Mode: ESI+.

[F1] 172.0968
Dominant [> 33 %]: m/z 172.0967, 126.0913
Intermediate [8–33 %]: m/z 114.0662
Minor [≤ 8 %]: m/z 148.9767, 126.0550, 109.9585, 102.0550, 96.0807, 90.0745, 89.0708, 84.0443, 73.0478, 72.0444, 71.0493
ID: Ion C8H14NO3+, likely [M+H]+ of C8H13NO3; structure open. Confidence 0.89. Observed at 3.1 min.
Assigned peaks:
- m/z 172.0967 C8H14NO3+ precursor
- m/z 126.0913 C7H12NO+
- m/z 126.0550 C6H8NO2+
- m/z 102.0550 C4H8NO2+
- m/z 96.0807 C6H10N+
- m/z 84.0443 C4H6NO+
- m/z 71.0493 C4H7O+

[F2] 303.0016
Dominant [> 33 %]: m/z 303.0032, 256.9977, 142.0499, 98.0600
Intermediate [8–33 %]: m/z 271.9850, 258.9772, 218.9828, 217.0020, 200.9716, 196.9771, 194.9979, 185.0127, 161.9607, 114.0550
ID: Probably not a sample metabolite as such: iron adduct ion, FeC7H11N4O6+. Confidence 0.56. Observed at 2.9 min.

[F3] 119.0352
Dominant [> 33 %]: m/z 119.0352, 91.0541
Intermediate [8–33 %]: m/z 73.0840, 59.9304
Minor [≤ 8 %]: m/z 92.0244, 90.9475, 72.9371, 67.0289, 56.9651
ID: The ion is C5H3N4+. This ion alone may not settle the call. Observed at 3.0 min.

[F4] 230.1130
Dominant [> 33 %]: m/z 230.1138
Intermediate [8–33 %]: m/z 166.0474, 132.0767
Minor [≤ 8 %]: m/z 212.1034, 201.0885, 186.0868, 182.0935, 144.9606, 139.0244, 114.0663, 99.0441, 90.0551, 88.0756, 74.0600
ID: Ion formula probably C9H16N3O4+. A better scan would help confirm this. Confidence 0.85. Observed at 2.9 min.
Assigned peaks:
- m/z 230.1138 C9H16N3O4+ precursor
- m/z 212.1034 C9H14N3O3+
- m/z 186.0868 C7H12N3O3+
- m/z 132.0767 C4H10N3O2+
- m/z 114.0663 C4H8N3O+
- m/z 99.0441 C5H7O2+
- m/z 90.0551 C3H8NO2+
- m/z 88.0756 C4H10NO+
- m/z 74.0600 C3H8NO+

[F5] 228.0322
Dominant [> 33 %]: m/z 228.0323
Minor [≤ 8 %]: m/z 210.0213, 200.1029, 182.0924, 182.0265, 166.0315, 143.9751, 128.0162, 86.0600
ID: Precursor loses H2O to 210.0213, CH2O2 to 182.0265. By mass alone: 86.0600 C4H8NO+. Observed at 2.9 min.

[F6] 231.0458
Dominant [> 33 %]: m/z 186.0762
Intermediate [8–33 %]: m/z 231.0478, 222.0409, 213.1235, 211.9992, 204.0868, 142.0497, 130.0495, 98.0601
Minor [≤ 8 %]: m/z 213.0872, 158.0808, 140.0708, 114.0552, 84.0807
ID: Unassigned. Observed at 3.0 min.

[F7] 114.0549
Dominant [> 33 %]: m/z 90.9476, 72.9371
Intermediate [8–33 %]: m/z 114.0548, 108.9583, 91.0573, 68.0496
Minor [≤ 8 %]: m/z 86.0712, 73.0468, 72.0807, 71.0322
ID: The ion is C5H8NO2+. A better scan would help confirm this. Much of the strong signal is not assigned to this ion. Observed at 3.0 min.

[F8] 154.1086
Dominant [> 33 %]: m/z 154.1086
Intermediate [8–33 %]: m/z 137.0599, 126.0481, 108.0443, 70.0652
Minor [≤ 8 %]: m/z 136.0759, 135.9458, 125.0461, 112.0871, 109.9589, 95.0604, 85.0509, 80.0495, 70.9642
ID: Ion C6H12N5+, likely [M+H]+ of C6H11N5; structure open. Observed at 3.0 min.

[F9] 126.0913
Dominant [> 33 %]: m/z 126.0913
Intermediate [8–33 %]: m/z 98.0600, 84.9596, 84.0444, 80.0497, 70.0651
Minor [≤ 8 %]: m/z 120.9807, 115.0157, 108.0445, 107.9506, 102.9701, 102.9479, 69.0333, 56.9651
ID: Ion formula probably C7H12NO+. Confidence 0.81. Observed at 3.0 min.
Assigned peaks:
- m/z 126.0913 C7H12NO+ precursor
- m/z 98.0600 C5H8NO+
- m/z 84.0444 C4H6NO+
- m/z 80.0497 C5H6N+
- m/z 70.0651 C4H8N+
- m/z 69.0333 C4H5O+

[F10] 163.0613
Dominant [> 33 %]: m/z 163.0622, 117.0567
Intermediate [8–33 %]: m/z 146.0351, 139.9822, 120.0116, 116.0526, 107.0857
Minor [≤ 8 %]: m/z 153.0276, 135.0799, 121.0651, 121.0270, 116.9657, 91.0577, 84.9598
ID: Ion formula probably C6H12NO2S+. What was isolated is the M+1 isotope of that ion. Observed at 3.1 min.

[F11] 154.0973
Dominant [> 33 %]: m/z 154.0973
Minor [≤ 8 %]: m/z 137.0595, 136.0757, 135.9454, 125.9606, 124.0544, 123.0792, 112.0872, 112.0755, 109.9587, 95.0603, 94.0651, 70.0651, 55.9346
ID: Ion C7H12N3O+, likely [M+H]+ of C7H11N3O; structure open. Confidence 0.72. Observed at 3.1 min.
Assigned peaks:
- m/z 154.0973 C7H12N3O+ precursor
- m/z 123.0792 C6H9N3+•
- m/z 112.0872 C5H10N3+
- m/z 112.0755 C6H10NO+
- m/z 95.0603 C5H7N2+
- m/z 94.0651 C6H8N+
- m/z 70.0651 C4H8N+
Possible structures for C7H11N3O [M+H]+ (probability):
- N=C1NC(=O)CC2CCCN12: 0.21
- N-Acetylhistamine, CC(=O)NCCc1c[nH]cn1: 0.05
- something else: 0.74

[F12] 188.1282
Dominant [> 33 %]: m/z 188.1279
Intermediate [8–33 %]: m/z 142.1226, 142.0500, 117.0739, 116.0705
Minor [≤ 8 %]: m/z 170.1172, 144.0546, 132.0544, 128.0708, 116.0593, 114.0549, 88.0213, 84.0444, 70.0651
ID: Ion C9H18NO3+, likely [M+H]+ of C9H17NO3; structure open. Confidence 0.94. Observed at 3.0 min.
Assigned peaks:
- m/z 188.1279 C9H18NO3+ precursor
- m/z 170.1172 C9H16NO2+
- m/z 142.1226 C8H16NO+
- m/z 128.0708 C6H10NO2+
- m/z 116.0705 C5H10NO2+
- m/z 114.0549 C5H8NO2+
- m/z 84.0444 C4H6NO+
- m/z 70.0651 C4H8N+
Possible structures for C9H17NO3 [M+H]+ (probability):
- 1-(2-hydroxybutyl)pyrrolidine-2-carboxylic acid, CCC(O)CN1CCCC1C(=O)O: 0.32
- 1-(3-hydroxybutan-2-yl)pyrrolidine-2-carboxylic acid, CC(O)C(C)N1CCCC1C(=O)O: 0.23
- 1-(3-hydroxybutyl)pyrrolidine-2-carboxylic acid, CC(O)CCN1CCCC1C(=O)O: 0.05
- 1-(3-hydroxy-2-methylpropyl)pyrrolidine-2-carboxylic acid, CC(CO)CN1CCCC1C(=O)O: 0.04
- something else: 0.36

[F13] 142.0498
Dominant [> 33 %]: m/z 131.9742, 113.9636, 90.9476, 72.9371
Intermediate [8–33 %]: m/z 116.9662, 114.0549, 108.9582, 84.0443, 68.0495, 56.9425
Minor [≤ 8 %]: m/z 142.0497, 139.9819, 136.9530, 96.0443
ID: The ion is C6H8NO3+. This ion alone may not settle the call. Much of the strong signal is not assigned to this ion. Observed at 3.0 min.

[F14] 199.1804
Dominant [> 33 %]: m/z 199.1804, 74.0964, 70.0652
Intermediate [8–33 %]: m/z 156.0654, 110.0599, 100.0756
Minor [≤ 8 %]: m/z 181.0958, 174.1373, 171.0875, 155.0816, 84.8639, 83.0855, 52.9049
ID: Ion C11H23N2O+, likely [M+H]+ of C11H22N2O; structure open. Confidence 0.80. Observed at 3.0 min.
Assigned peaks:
- m/z 199.1804 C11H23N2O+ precursor
- m/z 100.0756 C5H10NO+
- m/z 83.0855 C6H11+
- m/z 74.0964 C4H12N+
- m/z 70.0652 C4H8N+
Possible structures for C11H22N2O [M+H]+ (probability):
- 3-cyclohexyl-1,1-diethylurea, CCN(CC)C(=O)NC1CCCCC1: 0.16
- 3-amino-N,N-diethyl-2,4-dimethylpent-2-enamide, CCN(CC)C(=O)C(C)=C(N)C(C)C: 0.08
- something else: 0.76

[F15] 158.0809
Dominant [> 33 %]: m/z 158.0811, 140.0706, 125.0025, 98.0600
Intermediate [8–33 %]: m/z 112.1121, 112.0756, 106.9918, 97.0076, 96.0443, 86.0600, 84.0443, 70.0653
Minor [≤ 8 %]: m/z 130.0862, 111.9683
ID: Ion C7H12NO3+, likely [M+H]+ of C7H11NO3; structure open. Confidence 0.71. Observed at 3.0 min.
Assigned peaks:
- m/z 158.0811 C7H12NO3+ precursor
- m/z 140.0706 C7H10NO2+
- m/z 130.0862 C6H12NO2+
- m/z 112.0756 C6H10NO+
- m/z 98.0600 C5H8NO+
- m/z 96.0443 C5H6NO+
- m/z 86.0600 C4H8NO+
- m/z 84.0443 C4H6NO+
- m/z 70.0653 C4H8N+
Possible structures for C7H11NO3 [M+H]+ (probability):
- Paramethadione, CCC1(C)OC(=O)N(C)C1=O: 0.07
- N-acetylproline, CC(=O)N1CCCC1C(=O)O: 0.03
- something else: 0.90

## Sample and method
Organism or sample type: Homo sapiens
Material: stool
Treatment: omnivore diet
Method: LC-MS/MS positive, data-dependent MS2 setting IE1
Extract: lyophilized
Dataset: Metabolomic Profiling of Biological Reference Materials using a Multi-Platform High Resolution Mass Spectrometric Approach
Tags: Metabolomics, Biofluid
